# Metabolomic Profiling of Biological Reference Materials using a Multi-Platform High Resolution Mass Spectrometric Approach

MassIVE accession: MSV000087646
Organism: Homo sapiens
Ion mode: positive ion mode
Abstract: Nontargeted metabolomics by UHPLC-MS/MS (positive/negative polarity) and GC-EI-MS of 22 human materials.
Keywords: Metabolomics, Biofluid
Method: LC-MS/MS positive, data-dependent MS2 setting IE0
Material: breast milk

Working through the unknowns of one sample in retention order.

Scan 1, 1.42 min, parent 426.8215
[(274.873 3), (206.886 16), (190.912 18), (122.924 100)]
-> Reads as inorganic or metal-containing ion.

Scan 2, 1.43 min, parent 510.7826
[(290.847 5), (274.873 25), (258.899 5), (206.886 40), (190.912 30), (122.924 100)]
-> Reads as inorganic or metal-containing ion.

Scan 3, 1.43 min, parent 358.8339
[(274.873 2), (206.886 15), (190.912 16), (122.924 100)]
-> Reads as inorganic or metal-containing ion.

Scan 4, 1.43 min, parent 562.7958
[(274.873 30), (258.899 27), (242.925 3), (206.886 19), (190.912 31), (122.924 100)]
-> Reads as inorganic or metal-containing ion.

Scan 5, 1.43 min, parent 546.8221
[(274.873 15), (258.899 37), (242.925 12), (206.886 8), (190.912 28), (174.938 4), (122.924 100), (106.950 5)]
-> Reads as inorganic or metal-containing ion.

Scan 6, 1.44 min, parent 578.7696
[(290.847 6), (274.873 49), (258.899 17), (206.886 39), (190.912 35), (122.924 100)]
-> Reads as inorganic or metal-containing ion.

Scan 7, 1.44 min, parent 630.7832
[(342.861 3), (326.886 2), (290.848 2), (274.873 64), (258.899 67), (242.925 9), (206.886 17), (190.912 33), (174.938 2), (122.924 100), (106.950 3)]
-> Reads as inorganic or metal-containing ion.

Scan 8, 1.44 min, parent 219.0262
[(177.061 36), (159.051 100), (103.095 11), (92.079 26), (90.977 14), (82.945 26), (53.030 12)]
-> Ion formula C6H12KO6+; adduct and structure open. This ion alone may not settle the call.

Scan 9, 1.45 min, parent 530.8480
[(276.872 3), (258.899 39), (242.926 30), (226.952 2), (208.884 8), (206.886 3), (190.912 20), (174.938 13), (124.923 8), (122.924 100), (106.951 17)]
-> Reads as inorganic or metal-containing ion.

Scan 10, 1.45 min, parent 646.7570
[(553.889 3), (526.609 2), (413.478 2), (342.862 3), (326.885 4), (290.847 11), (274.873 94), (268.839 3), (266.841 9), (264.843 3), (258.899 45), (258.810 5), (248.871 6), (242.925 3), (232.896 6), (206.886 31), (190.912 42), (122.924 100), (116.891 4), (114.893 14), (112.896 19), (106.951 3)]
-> Reads as inorganic or metal-containing ion.

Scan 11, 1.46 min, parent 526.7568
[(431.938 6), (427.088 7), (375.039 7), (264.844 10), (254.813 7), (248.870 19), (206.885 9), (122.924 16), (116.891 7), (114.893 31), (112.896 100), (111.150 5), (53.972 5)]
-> Reads as inorganic or metal-containing ion.

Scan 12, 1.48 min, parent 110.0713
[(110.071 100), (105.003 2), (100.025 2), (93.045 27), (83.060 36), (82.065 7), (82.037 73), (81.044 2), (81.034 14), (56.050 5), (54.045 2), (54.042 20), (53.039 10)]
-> C5H8N3+; most likely C5H7N3 as [M+H]+. No structure assigned.

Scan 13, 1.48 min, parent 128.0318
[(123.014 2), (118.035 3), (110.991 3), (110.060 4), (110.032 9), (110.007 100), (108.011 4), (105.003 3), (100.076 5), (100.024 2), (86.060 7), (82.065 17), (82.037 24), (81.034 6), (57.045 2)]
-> Ion formula C3H7NNaO3+; adduct and structure open. This ion alone may not settle the call.

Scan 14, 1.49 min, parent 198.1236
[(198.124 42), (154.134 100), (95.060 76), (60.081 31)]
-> Likely Hercynine, C[N+](C)(C)C(Cc1cnc[nH]1)C(=O)[O-] (C9H15N3O2, [M+H]+). Class: Carboxylic acids and derivatives.
Ranked candidates for C9H15N3O2 [M+H]+: Hercynine, C[N+](C)(C)C(Cc1cnc[nH]1)C(=O)[O-], p=0.70 | something else, p=0.30
Peaks: 60.081: C3H10N+ protonated trimethylamine | 95.060: C5H7N2+ (C4H9NO2 lost) | 154.134: C8H16N3+ (CO2 lost) | 198.124: C9H16N3O2+ (precursor)

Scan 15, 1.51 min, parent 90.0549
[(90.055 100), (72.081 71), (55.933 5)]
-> Ion formula C3H8NO2+; adduct and structure open.

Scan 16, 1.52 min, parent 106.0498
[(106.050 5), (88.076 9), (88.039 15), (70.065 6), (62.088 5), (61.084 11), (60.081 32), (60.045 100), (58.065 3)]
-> Likely SERINE, NC(CO)C(=O)O (C3H7NO3, [M+H]+). Class: Carboxylic acids and derivatives. A better scan would help confirm this.
Ranked candidates for C3H7NO3 [M+H]+: SERINE, NC(CO)C(=O)O, p=0.79 | something else, p=0.21
Peaks: 60.045: C2H6NO+ (CH2O2 lost) | 88.039: C3H6NO2+ (H2O lost) | 106.050: C3H8NO3+ (precursor)

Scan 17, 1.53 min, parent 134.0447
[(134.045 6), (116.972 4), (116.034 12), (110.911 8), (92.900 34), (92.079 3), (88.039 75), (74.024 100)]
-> [M+H]+ of C4H7NO4; probably Aspartic acid, NC(CC(=O)O)C(=O)O or a near isomer. Class: Carboxylic acids and derivatives.
Ranked candidates for C4H7NO4 [M+H]+: Aspartic acid, NC(CC(=O)O)C(=O)O, p=0.47 | something else, p=0.53
Peaks: 74.024: C2H4NO2+ (C2H4O2 lost) | 88.039: C3H6NO2+ (CH2O2 lost) | 116.034: C4H6NO3+ (H2O lost) | 134.045: C4H8NO4+ (precursor)

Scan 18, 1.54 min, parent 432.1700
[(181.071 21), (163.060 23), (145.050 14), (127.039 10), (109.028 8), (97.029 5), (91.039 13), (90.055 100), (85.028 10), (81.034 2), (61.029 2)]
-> Tentative composition C15H30NO13+.
Peaks: 85.028: C4H5O2+ | 91.039: C3H7O3+ | 97.029: C5H5O2+ | 109.028: C6H5O2+ | 127.039: C6H7O3+ | 145.050: C6H9O4+ | 163.060: C6H11O5+ | 181.071: C6H13O6+

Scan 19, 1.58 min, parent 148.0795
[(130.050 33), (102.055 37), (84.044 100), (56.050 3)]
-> Likely Glutamine, NC(=O)CCC(N)C(=O)O (C5H10N2O3, [M+H]+). Class: Carboxylic acids and derivatives. The selected precursor is its M+1 isotope peak.

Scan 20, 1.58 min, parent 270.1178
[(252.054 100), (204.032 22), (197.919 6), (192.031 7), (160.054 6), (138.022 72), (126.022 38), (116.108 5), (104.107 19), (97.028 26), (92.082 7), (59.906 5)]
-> Tentative composition C9H20NO8+. This ion alone may not settle the call. Some main peaks are unassigned, so the spectrum may be mixed.

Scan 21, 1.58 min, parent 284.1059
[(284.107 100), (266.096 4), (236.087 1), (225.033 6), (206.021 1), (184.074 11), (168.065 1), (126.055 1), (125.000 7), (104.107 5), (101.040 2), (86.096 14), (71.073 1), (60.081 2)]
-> Losses from the precursor: H2O to 266.096, C3H9N to 225.033. By mass alone: 104.107 C5H14NO+, 86.096 C5H12N+, 60.081 C3H10N+. Possible markers: 104.107 (choline).

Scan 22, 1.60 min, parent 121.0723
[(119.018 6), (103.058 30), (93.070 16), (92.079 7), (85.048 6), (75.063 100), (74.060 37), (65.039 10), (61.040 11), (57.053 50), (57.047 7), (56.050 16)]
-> By mass alone: 74.060 C3H8NO+, 56.050 C3H6N+.
